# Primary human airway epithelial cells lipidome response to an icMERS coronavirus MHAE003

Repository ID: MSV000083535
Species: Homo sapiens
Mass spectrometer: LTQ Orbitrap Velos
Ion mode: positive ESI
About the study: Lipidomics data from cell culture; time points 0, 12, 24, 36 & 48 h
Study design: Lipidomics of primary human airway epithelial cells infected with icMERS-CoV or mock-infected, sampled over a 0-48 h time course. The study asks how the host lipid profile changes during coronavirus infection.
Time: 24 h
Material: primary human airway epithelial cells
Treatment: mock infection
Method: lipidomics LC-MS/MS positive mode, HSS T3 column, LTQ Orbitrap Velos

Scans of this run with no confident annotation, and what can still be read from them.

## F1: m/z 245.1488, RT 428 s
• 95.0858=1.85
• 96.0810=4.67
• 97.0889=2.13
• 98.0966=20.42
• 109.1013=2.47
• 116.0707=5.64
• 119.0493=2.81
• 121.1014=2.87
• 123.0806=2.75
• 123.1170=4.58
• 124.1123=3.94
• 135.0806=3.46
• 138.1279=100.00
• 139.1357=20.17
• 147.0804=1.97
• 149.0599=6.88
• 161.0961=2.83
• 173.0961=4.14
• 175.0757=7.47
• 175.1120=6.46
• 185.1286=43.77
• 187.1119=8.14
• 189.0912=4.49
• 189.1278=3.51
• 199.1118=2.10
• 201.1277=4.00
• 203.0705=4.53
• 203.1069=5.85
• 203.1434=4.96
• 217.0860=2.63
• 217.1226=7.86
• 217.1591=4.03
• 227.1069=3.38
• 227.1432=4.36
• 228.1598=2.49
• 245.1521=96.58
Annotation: Mass differences fit C2H4O2 to 185.1286. By mass alone: 138.1279 C9H16N+, 116.0707 C5H10NO2+, 98.0966 C6H12N+. Tentative formulas, best first: C11H21N2O4+ (56% of fragment height).

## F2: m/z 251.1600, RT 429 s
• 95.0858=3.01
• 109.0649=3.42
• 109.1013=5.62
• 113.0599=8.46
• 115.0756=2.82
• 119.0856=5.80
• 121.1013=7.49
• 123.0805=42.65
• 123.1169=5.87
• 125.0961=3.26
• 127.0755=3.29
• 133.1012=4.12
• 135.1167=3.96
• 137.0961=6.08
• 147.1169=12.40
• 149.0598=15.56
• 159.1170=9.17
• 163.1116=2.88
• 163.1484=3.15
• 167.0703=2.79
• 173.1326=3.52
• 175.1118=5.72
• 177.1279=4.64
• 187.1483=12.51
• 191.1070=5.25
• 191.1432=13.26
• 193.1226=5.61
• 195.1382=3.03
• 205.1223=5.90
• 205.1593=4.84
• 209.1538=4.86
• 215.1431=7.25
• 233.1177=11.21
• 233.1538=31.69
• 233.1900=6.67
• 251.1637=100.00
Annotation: By mass alone: 123.1169 C9H15+, 109.1013 C8H13+.

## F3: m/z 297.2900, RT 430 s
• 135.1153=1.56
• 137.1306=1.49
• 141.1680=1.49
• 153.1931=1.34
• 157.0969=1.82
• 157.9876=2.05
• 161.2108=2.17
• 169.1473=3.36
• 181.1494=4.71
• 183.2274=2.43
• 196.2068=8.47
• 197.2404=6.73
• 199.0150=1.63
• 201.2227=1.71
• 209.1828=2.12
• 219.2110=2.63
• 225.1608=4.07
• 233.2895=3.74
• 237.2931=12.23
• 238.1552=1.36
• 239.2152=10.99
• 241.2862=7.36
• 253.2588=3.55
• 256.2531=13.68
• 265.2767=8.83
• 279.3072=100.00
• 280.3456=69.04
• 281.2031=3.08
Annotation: Ion formula C18H37N2O+; adduct and structure open. A better scan would help confirm this. Much of the strong signal is not assigned to this ion.

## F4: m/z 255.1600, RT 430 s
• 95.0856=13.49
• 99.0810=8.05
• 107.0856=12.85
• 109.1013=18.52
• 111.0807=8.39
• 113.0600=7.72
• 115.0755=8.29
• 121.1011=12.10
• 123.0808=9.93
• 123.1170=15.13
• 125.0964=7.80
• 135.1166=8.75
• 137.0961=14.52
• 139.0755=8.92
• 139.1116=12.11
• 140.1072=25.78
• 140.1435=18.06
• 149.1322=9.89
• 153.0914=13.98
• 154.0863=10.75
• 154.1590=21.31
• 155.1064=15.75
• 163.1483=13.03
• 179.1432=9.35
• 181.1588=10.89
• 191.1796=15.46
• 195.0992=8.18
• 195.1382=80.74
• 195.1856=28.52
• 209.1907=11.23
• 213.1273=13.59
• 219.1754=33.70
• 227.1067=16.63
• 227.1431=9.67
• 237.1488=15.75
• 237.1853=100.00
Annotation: Ion formula probably C14H23O4+. The call may need more than this one scan.

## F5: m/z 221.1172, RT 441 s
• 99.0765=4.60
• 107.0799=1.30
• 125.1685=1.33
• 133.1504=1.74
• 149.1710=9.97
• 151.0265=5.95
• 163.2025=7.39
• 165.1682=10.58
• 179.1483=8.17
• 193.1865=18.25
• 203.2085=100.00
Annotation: Ion formula C13H17O3+; adduct and structure open. A better scan would help confirm this. Much of the strong signal is not assigned to this ion.

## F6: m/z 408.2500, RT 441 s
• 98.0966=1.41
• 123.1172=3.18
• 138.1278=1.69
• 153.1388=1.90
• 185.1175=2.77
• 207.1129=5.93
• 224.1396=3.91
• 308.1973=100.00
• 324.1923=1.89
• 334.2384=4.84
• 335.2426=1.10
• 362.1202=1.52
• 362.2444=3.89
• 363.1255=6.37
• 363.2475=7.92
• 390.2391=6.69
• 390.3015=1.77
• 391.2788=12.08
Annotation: Tentative formulas, best first: C21H34N3O5+ (73% of fragment height).

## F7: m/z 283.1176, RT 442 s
• 91.0543=3.81
• 93.0700=1.69
• 95.0856=1.13
• 109.1012=2.17
• 111.0441=2.06
• 119.0492=100.00 (C8H7O+ loss of C6H12O5)
• 121.1011=1.24
• 123.1169=1.76
• 129.0547=1.97
• 137.0597=3.75
• 137.0961=1.07
• 138.1277=5.11
• 153.1387=1.03
• 181.0972=2.86
• 183.1491=2.05
• 213.0675=1.48
Annotation: Likely formula C14H18O6 ([M+H]+, ion C14H19O6+). A better scan would help confirm this.

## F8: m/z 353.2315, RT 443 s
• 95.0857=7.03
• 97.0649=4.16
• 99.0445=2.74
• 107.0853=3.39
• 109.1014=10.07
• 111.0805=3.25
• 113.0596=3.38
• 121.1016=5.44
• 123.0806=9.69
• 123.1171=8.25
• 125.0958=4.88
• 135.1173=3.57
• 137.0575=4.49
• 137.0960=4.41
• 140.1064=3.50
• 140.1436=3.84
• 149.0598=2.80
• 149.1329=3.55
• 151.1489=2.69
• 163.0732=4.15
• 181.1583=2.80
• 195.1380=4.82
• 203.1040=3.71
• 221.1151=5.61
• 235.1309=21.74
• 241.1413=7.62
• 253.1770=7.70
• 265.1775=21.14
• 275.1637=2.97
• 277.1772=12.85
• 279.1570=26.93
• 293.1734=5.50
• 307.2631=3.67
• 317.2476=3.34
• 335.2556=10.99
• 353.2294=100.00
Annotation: By mass alone: 151.1489 C11H19+, 149.1329 C11H17+, 140.1436 C9H18N+, 135.1173 C10H15+, 123.1171 C9H15+, 121.1016 C9H13+, 109.1014 C8H13+, 107.0853 C8H11+, 99.0445 C5H7O2+, 95.0857 C7H11+.

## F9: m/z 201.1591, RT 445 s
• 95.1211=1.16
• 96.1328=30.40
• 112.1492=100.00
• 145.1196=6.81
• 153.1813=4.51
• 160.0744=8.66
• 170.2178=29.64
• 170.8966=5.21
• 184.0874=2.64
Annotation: Likely formula C10H20N2O2 ([M+H]+, ion C10H21N2O2+). Much of the strong signal is not assigned to this ion.

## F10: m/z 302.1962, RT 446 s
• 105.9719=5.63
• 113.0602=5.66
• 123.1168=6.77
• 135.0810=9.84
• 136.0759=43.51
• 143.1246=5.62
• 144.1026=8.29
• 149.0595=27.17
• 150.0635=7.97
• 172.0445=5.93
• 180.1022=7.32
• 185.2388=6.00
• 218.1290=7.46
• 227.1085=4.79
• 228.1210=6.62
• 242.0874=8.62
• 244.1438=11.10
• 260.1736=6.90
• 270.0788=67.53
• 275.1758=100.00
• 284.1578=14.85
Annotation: By mass alone: 144.1026 C7H14NO2+, 123.1168 C9H15+, 113.0602 C6H9O2+.

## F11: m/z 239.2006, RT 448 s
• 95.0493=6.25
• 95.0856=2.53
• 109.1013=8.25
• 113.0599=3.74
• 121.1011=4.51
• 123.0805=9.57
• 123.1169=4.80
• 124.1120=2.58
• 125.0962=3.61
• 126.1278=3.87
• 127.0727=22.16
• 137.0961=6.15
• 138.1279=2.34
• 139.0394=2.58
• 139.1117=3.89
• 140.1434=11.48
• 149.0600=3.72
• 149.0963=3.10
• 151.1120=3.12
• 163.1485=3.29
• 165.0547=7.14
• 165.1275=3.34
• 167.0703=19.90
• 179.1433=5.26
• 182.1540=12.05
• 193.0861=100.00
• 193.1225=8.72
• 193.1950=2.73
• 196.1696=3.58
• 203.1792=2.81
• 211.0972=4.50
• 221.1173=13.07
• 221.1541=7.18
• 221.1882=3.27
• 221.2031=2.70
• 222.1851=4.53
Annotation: Ion formula probably C15H27O2+. Another ion of the same compound would help confirm this. Much of the strong signal is not assigned to this ion.

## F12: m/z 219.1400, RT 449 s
• 107.0493=1.00
• 107.0856=2.16 (C8H11+ loss of C6H8O2)
• 119.0857=1.69 (C9H11+ loss of C5H8O2)
• 121.0285=2.43 (C7H5O2+ loss of C7H14)
• 121.1013=1.33
• 123.0807=1.09
• 133.1013=1.17
• 135.0805=7.35 (C9H11O+ loss of C5H8O)
• 135.1171=1.37
• 137.0960=1.13
• 145.0650=3.70 (C10H9O+ loss of C4H10O)
• 145.1013=1.96 (C11H13+ loss of C3H6O2)
• 147.0805=2.15 (C10H11O+ loss of C4H8O)
• 149.0598=37.30 (C9H9O2+ loss of C5H10)
• 149.0962=2.37 (C10H13O+ loss of C4H6O)
• 149.1329=1.06
• 159.1170=3.28 (C12H15+ loss of C2H4O2)
• 161.0962=2.16 (C11H13O+ loss of C3H6O)
• 161.1326=2.66 (C12H17+ loss of C2H2O2)
• 163.0756=4.20 (C10H11O2+ loss of C4H8)
• 163.1118=2.61 (C11H15O+ loss of C3H4O)
• 173.0962=10.49 (C12H13O+ loss of C2H6O)
• 173.1323=1.50 (C13H17+ loss of CH2O2)
• 175.1119=2.85 (C12H15O+ loss of C2H4O)
• 175.1478=1.64 (C13H19+ loss of CO2)
• 177.0912=5.15 (C11H13O2+ loss of C3H6)
• 177.1276=3.81 (C12H17O+ loss of C2H2O)
• 177.1637=2.20
• 190.0946=1.50
• 191.0703=2.81
• 191.1070=6.72 (C12H15O2+ loss of C2H4)
• 191.1435=1.94 (C13H19O+ loss of CO)
• 201.0915=2.66
• 201.1276=8.88 (C14H17O+ loss of H2O)
• 201.1637=2.82
• 219.1382=100.00 (C14H19O2+ precursor)
Annotation: Likely formula C14H18O2 ([M+H]+, ion C14H19O2+).

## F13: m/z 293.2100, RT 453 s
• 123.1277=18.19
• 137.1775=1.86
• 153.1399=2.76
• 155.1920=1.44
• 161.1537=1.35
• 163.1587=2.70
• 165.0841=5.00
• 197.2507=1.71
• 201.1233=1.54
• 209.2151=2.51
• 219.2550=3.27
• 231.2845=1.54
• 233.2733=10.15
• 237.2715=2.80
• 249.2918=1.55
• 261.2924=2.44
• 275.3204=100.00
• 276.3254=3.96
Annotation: Ion formula C18H29O3+; adduct and structure open. A better scan would help confirm this. Much of the strong signal is not assigned to this ion.

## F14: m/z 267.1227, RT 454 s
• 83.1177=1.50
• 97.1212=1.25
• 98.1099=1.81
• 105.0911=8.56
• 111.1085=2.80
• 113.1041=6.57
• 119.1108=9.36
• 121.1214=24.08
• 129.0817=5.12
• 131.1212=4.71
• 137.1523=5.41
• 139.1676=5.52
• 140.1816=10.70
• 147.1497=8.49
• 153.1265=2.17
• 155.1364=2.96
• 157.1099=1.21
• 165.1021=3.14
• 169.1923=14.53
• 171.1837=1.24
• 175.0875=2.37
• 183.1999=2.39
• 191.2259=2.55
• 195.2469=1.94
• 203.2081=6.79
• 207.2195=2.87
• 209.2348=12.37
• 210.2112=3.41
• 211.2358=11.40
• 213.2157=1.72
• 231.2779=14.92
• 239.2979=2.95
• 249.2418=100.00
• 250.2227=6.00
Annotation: Ion formula probably C14H19O5+. A better scan would help confirm this. Much of the strong signal is not assigned to this ion.

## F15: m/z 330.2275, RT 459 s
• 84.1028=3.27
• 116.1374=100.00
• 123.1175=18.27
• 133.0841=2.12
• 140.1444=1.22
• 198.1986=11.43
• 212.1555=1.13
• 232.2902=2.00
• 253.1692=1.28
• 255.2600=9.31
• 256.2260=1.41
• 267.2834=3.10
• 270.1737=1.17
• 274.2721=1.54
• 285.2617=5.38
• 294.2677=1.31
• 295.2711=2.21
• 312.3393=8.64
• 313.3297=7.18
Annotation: Ion formula C17H32NO5+; adduct and structure open. A better scan would help confirm this. Much of the strong signal is not assigned to this ion.
